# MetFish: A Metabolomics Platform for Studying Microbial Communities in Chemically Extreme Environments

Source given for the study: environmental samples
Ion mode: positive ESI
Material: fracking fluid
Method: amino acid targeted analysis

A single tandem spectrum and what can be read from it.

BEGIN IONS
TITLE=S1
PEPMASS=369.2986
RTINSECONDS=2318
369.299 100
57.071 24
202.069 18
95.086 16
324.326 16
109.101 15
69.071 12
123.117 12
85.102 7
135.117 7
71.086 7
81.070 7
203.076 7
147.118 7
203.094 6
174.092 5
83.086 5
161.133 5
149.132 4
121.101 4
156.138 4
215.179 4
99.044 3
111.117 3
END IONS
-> By mass alone: 147.118 C11H15+, 135.117 C10H15+, 123.117 C9H15+, 121.101 C9H13+, 111.117 C8H15+, 109.101 C8H13+, 95.086 C7H11+, 85.102 C6H13+, 83.086 C6H11+, 81.070 C6H9+, 71.086 C5H11+, 69.071 C5H9+, 57.071 C4H9+.
